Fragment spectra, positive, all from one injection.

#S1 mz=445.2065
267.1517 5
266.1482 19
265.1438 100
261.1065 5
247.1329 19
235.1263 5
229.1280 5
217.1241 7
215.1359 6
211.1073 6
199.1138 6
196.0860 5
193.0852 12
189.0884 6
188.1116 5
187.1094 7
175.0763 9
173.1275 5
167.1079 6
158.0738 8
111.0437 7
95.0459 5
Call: [M+H]+ of C21H32O10; a weak lead is dihydrophaseic acid 4-O-glucoside, CC(C=CC1(O)C2(C)COC1(C)CC(OC1OC(CO)C(O)C(O)C1O)C2)=CC(=O)O or something close to it. Eluted at 2.7 min.
Chance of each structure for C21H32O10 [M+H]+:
- dihydrophaseic acid 4-O-glucoside, CC(C=CC1(O)C2(C)COC1(C)CC(OC1OC(CO)C(O)C(O)C1O)C2)=CC(=O)O, p=66%
- CC1C2(OC3OC(CO)C(O)C(O)C3O)CC34CC(=O)OC3(CC(O)C4C)C1(C)CO2, p=9%
- not listed, p=25%
Annotated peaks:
- 111.0437: C6H7O2+
- 167.1079: C10H15O2+
- 175.0763: C11H11O2+
- 193.0852: C11H13O3+
- 199.1138: C14H15O+
- 217.1241: C14H17O2+
- 247.1329: C15H19O3+
- 265.1438: C15H21O4+

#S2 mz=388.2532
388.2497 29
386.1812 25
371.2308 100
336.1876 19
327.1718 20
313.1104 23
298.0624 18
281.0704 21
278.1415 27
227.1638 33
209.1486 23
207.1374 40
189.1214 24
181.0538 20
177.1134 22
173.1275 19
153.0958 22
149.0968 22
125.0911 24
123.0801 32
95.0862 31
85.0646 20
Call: Best ion formula, uncertain: C16H38NO9+. A better scan would help confirm this. Some main peaks are unassigned, so the spectrum may be mixed. Eluted at 2.7 min.

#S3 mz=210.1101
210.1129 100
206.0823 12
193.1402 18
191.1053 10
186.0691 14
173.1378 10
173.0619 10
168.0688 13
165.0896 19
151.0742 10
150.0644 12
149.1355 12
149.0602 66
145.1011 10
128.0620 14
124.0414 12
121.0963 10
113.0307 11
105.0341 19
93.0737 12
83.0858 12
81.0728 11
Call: Precursor loses CH3NO to 165.0896. Low-mass fragments fit 83.0858 C6H11+. Eluted at 2.7 min.

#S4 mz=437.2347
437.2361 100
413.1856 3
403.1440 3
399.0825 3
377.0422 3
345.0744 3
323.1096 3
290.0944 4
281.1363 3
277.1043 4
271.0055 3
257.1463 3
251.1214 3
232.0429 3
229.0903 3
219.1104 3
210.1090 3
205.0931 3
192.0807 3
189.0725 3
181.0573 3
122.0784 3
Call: Best ion formula, uncertain: C18H38NaO10+. This ion alone may not settle the call. Eluted at 2.7 min.

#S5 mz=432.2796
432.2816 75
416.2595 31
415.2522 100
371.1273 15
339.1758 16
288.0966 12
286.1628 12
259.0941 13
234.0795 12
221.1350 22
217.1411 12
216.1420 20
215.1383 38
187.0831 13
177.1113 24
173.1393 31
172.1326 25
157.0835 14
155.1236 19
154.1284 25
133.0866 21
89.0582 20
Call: The ion is C18H42NO10+. A better scan would help confirm this. Eluted at 2.7 min.

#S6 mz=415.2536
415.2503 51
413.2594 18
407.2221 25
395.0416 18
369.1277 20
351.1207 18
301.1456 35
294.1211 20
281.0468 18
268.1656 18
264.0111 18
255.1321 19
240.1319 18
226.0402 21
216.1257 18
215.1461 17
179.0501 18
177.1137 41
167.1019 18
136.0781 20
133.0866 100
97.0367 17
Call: Best ion formula, uncertain: C18H39O10+. A better scan would help confirm this. Some main peaks are unassigned, so the spectrum may be mixed. Eluted at 2.8 min.

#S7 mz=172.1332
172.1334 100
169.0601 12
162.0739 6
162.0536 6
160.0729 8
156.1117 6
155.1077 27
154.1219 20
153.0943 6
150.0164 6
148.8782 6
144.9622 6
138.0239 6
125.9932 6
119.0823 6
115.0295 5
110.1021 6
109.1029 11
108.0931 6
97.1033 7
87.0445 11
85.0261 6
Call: Likely formula C9H17NO2 ([M+H]+, ion C9H18NO2+). Eluted at 2.8 min.

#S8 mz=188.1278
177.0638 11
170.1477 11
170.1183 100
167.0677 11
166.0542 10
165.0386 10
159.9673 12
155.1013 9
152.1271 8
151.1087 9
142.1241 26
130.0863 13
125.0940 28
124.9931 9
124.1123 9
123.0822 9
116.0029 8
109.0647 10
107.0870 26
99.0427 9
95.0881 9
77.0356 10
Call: Tentatively 8-amino-7-oxononanoic acid, CC(N)C(=O)CCCCCC(=O)O (C9H17NO3, [M+H]+). Eluted at 2.8 min.
Chance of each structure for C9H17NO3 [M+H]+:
- 8-amino-7-oxononanoic acid, CC(N)C(=O)CCCCCC(=O)O, p=51%
- 9-amino-9-oxononanoic acid, NC(=O)CCCCCCCC(=O)O, p=4%
- not listed, p=45%
Annotated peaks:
- 99.0427: C5H7O2+ (loss of C4H11NO)
- 107.0870: C8H11+ (loss of CH7NO3)
- 109.0647: C7H9O+ (loss of C2H9NO2)
- 124.1123: C8H14N+ (loss of CH2O2 + H2O)
- 130.0863: C6H12NO2+ (loss of C3H6O)
- 142.1241: C8H16NO+ (loss of CH2O2)
- 170.1183: C9H16NO2+ (loss of H2O)

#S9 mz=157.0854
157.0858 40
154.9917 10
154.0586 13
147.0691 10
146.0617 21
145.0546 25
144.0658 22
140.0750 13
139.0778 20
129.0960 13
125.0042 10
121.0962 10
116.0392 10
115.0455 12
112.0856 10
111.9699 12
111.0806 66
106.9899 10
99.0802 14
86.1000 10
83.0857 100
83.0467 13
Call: Best ion formula, uncertain: C8H13O3+. Eluted at 2.8 min.

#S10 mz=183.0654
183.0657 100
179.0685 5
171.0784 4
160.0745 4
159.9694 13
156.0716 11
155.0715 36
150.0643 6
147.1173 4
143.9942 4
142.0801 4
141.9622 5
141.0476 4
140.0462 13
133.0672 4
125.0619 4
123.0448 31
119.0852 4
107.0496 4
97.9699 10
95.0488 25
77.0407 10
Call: Likely formula C9H10O4 ([M+H]+, ion C9H11O4+). Eluted at 2.8 min.

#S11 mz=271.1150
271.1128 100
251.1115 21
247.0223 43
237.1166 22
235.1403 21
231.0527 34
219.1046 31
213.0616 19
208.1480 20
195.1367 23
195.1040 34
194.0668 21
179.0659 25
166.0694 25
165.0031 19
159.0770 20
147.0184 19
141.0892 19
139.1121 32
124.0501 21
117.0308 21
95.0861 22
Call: The ion is C11H20NaO6+. This ion alone may not settle the call. Some main peaks are unassigned, so the spectrum may be mixed. Eluted at 2.8 min.

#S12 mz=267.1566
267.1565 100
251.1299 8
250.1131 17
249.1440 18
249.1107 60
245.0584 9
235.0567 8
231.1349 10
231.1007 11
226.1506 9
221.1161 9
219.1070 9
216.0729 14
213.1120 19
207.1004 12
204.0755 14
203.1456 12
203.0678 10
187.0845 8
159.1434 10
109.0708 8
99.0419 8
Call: Best ion formula, uncertain: C13H24NaO4+. This ion alone may not settle the call. Eluted at 2.8 min.

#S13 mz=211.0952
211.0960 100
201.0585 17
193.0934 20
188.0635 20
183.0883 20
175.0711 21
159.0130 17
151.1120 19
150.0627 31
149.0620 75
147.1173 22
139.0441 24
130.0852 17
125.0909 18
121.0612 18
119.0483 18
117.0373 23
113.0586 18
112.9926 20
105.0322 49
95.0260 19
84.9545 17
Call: Best ion formula, uncertain: C11H15O4+. A better scan would help confirm this. Some main peaks are unassigned, so the spectrum may be mixed. Eluted at 2.8 min.

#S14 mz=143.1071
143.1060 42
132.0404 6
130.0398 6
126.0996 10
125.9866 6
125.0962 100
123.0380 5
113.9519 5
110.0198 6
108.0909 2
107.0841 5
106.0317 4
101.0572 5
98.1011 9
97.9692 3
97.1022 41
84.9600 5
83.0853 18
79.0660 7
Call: The ion is C8H15O2+. A better scan would help confirm this. Eluted at 2.9 min.
Annotated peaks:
- 83.0853: C6H11+ (loss of C2H4O2)
- 97.1022: C7H13+ (loss of CH2O2)
- 125.0962: C8H13O+ (loss of H2O)
- 143.1060: C8H15O2+ precursor

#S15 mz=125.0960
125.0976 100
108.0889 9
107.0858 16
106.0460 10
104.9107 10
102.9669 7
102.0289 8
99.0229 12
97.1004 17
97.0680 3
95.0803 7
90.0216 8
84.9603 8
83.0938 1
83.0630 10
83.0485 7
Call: Best ion formula, uncertain: C8H13O+. Eluted at 2.9 min.

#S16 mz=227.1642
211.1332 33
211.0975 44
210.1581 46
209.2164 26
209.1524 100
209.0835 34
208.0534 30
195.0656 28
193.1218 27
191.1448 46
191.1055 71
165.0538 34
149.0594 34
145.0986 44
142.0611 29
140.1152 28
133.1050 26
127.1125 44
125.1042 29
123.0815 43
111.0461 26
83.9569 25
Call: Best ion formula, uncertain: C13H23O3+. Some main peaks are unassigned, so the spectrum may be mixed. Eluted at 2.9 min.

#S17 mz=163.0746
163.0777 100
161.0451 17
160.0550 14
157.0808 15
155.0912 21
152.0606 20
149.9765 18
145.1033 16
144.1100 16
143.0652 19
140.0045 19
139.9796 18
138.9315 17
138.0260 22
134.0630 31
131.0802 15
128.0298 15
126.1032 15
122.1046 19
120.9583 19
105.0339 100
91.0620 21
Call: Unassigned. Eluted at 2.9 min.

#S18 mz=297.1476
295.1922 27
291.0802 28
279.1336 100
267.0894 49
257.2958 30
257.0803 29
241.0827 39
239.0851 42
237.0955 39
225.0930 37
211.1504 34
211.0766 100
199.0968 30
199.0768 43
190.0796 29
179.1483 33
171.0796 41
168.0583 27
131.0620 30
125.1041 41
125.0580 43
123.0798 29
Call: Best ion formula, uncertain: C19H21O3+. A better scan would help confirm this. Some main peaks are unassigned, so the spectrum may be mixed. Eluted at 2.9 min.

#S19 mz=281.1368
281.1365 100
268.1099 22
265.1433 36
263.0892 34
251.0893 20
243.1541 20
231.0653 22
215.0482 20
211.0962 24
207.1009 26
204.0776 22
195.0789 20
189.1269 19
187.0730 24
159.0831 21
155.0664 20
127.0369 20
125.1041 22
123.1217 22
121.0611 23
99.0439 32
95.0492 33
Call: Best ion formula, uncertain: C15H21O5+. A better scan would help confirm this. Some main peaks are unassigned, so the spectrum may be mixed. Eluted at 2.9 min.

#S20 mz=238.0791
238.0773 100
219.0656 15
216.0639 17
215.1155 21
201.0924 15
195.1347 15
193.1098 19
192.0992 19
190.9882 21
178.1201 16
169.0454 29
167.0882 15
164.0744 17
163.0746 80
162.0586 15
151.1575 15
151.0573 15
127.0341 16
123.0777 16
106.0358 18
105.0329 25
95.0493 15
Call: Precursor loses C5H8O4 to 106.0358. Candidate ion formulas, none certain: C8H11F3N3O2+, score 0.20. Eluted at 2.9 min.

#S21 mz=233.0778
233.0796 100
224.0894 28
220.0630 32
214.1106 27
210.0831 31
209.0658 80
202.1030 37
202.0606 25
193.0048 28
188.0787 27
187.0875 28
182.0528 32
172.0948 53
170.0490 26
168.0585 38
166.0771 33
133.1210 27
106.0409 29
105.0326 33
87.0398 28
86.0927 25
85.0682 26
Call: Best ion formula, uncertain: C11H14NaO4+. This ion alone may not settle the call. Some main peaks are unassigned, so the spectrum may be mixed. Eluted at 3.0 min.

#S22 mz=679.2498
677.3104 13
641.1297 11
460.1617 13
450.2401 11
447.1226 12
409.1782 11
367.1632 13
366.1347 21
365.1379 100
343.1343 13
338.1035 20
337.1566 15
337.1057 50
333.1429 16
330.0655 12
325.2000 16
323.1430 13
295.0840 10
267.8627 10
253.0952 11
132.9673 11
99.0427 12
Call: No confident match or formula. Eluted at 3.0 min.

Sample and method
Sample origin: Homo sapiens
Mass spectrometer: maXis (Bruker Daltonics maXis series)
Study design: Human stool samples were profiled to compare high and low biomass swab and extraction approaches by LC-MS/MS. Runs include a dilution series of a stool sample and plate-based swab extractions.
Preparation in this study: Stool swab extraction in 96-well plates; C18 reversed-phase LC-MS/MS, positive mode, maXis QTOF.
Material: human stool
Data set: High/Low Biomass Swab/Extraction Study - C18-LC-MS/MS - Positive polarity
Keywords: HighBiomass, LowBiomass
Repository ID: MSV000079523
